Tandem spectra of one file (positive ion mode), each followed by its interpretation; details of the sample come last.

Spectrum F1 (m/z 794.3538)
strong (>30%): 794.3556 [C33H53N7NaO14+ (precursor)]
medium (5-30%): 281.1715 660.3432 481.7068 240.9606 585.2657 266.1321 [C8H17N7NaO2+] 298.1566 156.8531 287.1426 646.3099 577.3052 665.3022 233.0927 635.3701 171.0575 332.1122 435.1681 260.1988 265.1667 588.3234 313.1865 318.1414 531.1905 462.2100 582.2543 330.1697 586.6755 604.1758 [C25H31N3NaO13+] 625.2592 250.1210 271.1299 360.1729 283.1349 380.1772 226.1558
Call: C33H53N7NaO14+; most likely C33H53N7O14 as [M+Na]+. No structure assigned. Another ion of the same compound would help confirm this. Retention 3.3 min.

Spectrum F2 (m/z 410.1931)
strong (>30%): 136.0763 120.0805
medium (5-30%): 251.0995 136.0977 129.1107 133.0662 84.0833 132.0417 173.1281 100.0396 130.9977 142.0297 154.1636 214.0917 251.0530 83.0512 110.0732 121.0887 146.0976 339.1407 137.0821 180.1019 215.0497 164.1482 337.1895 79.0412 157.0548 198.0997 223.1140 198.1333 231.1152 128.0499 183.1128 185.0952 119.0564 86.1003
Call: Small ions: 146.0976 C10H12N+, 128.0499 C9H6N+, 120.0805 C8H10N+, 100.0396 C4H6NO2+. Commonly read as 120.0805 (phenylalanine immonium), though other structures fit. Retention 3.3 min.

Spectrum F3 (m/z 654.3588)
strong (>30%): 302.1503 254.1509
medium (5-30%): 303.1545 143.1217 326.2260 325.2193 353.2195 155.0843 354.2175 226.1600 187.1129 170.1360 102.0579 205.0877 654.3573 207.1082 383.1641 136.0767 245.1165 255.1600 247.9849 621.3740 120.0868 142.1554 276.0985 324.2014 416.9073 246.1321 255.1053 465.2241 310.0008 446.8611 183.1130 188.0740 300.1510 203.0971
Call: Small ions: 136.0767 C8H10NO+. Retention 4.0 min.

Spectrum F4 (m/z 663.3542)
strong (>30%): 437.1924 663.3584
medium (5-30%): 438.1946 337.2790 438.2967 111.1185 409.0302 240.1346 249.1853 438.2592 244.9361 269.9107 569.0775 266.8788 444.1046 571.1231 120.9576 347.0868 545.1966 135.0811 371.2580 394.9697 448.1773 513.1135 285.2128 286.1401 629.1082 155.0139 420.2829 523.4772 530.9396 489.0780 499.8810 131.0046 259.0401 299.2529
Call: Ion formula probably C30H56NaO14+. Another ion of the same compound would help confirm this. Some main peaks are unassigned, so the spectrum may be mixed. Retention 6.2 min.

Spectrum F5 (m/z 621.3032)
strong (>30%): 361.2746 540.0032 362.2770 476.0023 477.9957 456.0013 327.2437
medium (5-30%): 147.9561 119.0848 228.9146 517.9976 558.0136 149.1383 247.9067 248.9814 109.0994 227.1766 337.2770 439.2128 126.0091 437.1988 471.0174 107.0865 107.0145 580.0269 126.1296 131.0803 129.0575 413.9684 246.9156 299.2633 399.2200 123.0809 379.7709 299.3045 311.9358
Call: Small ions: 131.0803 C5H11N2O2+, 107.0865 C8H11+. Retention 6.3 min.

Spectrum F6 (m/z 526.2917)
strong (>30%): 385.2741 [C25H37O3+] 386.2767 184.0737 [C5H15NO4P+]
medium (5-30%): 185.0761 143.0864 [C11H11+] 105.0706 [C8H9+] 79.0553 [C6H7+] 107.0843 [C8H11+] 186.0809 117.0724 209.1297 [C9H22O3P+] 361.2774 343.1942 131.0847 [C10H11+] 129.0695 [C10H9+] 145.0998 95.0818 109.1047 135.1203 481.2323 [C25H38O7P+] 107.1131 124.9973 161.1316 [C12H17+] 124.0204 383.2625 482.2281 [C24H37NO7P+] 91.0584 337.2726 [C21H37O3+] 385.3615 119.0695 [C5H11O3+] 93.0716 115.0564 204.1777 223.0843 190.1404 132.0920
Call: Ion formula probably C27H45NO7P+. Likely class: Glycerophospholipids. Retention 6.4 min.

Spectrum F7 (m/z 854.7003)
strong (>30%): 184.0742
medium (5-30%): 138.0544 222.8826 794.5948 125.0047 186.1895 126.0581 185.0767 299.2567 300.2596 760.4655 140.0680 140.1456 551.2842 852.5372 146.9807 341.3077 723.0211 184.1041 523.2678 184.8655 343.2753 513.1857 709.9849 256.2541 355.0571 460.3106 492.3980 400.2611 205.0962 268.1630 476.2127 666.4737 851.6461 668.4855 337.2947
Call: Ion formula probably C50H97NO7P+. Retention 8.0 min.

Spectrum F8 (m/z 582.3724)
strong (>30%): 397.3668 [C25H49O3+]
medium (5-30%): 124.9382 158.0231 150.9842 173.0224 378.2657 155.0143 106.0549 177.1268 [C12H17O+] 310.3056 211.2136 260.0486 412.3620 382.7365 184.8846 398.3724 433.3629 399.3752 264.2671 [C18H34N+] 89.0600 [C4H9O2+] 410.3663 99.1155 184.0963 [C9H14NO3+] 223.2064 [C15H27O+] 262.0624 [C13H13NO3P+] 176.9760 579.2328 282.2798 [C18H36NO+] 334.3336 406.7341 122.0598 [C7H8NO+] 228.8697 383.1916 386.2601 564.5063 393.8212
Call: Tentatively the lipid LPS 22:0 (C28H56NO9P, [M+H]+). A better scan would help confirm this. Retention 8.7 min.

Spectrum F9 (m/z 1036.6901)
strong (>30%): 1036.6902 [C53H94N7O13+ (precursor)] 685.4529 686.4521 937.6157
medium (5-30%): 455.2915 596.4138 456.2932 483.3375 582.4118 905.6270 522.3661 366.6878 465.3298 572.3563 667.4509 709.5137 231.1700 [C11H23N2O3+] 342.2012 579.4168 793.4941 132.1013 [C6H14NO2+] 267.2429 [C16H31N2O+] 457.3434 938.6284 568.4225 352.2426 526.3468 667.4163 687.4478 924.6105 218.8975 424.2579 570.3828 809.5741 697.4339 698.4411
Call: C53H94N7O13+; most likely C53H93N7O13 as [M+H]+. No structure assigned. Likely class: Peptidomimetics. Retention 9.1 min.

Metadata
Source given for the study: Homo sapiens
MS platform: maXis
Study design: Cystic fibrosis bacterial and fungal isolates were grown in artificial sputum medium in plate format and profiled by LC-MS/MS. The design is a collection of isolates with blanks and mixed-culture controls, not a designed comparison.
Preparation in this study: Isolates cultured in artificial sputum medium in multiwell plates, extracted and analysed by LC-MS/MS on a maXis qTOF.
Medium: artificial sputum medium
Material: culture
Study: CF Strains ASM Media
Keywords: Cystic Fibrosis, isolates, pathogen
